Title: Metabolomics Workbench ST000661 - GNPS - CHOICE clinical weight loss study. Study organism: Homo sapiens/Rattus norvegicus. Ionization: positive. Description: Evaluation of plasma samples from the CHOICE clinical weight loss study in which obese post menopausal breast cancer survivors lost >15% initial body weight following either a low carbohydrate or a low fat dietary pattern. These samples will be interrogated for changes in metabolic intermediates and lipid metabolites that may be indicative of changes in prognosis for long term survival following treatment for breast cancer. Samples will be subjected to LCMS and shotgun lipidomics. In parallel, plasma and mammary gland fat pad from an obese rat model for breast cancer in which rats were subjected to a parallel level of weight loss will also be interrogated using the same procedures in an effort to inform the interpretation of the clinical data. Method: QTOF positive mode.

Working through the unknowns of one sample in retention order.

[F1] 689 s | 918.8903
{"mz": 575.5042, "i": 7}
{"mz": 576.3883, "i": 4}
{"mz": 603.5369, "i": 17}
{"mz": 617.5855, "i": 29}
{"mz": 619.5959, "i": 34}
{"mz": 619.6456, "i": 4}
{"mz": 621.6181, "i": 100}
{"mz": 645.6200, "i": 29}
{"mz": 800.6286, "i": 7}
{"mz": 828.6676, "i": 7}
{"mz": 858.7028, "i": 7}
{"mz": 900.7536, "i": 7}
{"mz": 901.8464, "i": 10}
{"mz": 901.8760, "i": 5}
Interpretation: Ion formula probably C59H116NO5+.

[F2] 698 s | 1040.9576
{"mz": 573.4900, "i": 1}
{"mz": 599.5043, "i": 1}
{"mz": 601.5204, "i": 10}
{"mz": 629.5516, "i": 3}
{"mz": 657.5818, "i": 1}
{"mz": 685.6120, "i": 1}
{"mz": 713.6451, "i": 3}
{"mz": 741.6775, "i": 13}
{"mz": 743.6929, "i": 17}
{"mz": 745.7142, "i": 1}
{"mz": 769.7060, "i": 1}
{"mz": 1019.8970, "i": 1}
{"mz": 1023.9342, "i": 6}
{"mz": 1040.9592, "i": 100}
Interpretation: Ion formula probably C67H126NO6+.

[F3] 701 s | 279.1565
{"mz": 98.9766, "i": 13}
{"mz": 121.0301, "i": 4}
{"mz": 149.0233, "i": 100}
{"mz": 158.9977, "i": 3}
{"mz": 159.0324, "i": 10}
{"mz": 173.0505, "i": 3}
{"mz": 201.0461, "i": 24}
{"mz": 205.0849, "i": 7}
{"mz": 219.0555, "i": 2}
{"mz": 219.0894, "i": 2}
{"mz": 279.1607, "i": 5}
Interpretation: Reads as calcium adduct ion (CaC10H27N2O4+). (p = 0.73)

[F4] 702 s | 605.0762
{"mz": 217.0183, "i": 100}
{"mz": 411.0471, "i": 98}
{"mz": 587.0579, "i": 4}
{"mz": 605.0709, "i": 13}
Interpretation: Candidate ion formulas, none certain: C19H26O20P+ (score 0.10, explains 88%).

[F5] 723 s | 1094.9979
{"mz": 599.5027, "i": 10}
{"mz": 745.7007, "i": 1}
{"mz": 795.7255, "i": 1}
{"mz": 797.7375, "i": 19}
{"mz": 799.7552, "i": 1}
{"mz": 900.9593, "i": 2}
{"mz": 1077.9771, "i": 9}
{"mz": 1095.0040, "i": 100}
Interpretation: Ion formula probably C71H132NO6+.

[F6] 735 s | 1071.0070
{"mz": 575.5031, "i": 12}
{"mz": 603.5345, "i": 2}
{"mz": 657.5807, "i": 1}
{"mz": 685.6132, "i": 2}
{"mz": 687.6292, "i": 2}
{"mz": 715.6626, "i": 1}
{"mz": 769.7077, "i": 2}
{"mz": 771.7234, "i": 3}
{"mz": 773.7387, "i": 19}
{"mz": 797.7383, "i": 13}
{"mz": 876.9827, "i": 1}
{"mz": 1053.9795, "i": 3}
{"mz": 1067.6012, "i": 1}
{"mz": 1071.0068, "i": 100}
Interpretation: Ion formula probably C69H132NO6+.

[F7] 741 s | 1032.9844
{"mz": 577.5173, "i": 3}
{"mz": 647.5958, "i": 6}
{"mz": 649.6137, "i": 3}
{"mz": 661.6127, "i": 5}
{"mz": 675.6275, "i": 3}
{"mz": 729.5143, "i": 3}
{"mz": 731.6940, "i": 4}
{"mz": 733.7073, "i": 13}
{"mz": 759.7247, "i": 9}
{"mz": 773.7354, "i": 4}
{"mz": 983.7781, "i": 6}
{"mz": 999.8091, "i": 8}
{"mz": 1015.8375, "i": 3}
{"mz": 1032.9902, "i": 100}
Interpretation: Ion formula probably C66H130NO6+. (p = 0.56)

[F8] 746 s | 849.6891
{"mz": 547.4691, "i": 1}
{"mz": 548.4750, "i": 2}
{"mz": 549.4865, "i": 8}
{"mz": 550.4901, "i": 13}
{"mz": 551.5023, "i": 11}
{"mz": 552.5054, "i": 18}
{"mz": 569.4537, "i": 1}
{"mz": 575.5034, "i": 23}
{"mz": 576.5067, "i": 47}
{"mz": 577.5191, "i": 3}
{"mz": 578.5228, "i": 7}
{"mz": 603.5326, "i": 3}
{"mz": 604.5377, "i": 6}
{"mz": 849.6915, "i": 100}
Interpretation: Ion formula probably C53H94NaO6+.

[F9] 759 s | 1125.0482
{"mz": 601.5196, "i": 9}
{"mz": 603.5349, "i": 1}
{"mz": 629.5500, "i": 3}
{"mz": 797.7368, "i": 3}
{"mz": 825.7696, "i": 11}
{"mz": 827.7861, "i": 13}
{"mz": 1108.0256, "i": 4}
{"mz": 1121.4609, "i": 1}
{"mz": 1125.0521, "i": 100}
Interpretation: Ion formula probably C73H138NO6+.

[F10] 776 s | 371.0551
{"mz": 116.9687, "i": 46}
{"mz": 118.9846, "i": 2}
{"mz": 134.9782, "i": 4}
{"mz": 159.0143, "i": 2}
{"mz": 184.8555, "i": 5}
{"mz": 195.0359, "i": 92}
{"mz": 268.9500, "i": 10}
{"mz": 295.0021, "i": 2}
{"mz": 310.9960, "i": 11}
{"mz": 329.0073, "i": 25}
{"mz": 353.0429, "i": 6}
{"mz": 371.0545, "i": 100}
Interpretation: Reads as metal adduct ion. (p = 0.78)

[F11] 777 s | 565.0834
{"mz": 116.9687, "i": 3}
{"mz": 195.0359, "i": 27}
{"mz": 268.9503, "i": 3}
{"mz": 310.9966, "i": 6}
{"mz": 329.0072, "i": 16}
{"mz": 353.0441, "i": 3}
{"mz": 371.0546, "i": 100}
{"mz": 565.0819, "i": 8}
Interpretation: Candidate ion formulas, none certain: C16H27N2O16P2+ (score 0.18, explains 94%).

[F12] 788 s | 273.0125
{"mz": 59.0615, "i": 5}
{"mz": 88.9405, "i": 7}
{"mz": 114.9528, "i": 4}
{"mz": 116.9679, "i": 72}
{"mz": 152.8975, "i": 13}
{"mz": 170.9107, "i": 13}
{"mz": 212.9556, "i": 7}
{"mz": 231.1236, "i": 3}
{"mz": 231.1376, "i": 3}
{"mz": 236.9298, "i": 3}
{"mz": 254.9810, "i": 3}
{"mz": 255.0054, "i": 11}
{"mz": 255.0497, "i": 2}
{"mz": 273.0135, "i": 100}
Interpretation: Reads as inorganic or metal-containing ion. (p = 0.80)

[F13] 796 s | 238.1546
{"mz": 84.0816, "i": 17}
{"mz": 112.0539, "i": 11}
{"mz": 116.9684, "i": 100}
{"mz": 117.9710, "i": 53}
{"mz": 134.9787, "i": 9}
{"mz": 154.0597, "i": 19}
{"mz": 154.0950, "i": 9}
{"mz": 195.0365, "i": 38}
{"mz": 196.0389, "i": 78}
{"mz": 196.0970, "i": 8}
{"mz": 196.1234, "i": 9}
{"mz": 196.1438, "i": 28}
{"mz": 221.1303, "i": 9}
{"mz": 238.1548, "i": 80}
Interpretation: Neutral losses: C2H2O to 196.1438. Fragments with one fitting formula: 84.0816 C5H10N+.

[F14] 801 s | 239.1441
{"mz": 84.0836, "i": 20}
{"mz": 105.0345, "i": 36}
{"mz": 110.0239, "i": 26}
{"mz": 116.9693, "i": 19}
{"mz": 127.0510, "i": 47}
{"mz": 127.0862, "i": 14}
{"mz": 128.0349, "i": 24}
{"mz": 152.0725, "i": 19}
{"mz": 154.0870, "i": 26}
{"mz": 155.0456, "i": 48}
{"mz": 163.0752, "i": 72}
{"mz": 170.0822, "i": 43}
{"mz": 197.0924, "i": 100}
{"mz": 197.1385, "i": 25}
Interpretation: No annotation.

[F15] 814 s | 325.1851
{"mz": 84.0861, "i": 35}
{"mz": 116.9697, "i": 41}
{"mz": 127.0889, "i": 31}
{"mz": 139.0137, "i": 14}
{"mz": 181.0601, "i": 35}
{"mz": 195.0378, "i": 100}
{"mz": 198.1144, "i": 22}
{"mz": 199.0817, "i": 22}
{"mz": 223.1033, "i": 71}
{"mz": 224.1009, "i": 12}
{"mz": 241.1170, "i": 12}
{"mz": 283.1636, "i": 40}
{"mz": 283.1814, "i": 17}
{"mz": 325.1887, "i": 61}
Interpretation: Fragments with one fitting formula: 139.0137 C5H3N2O3+.
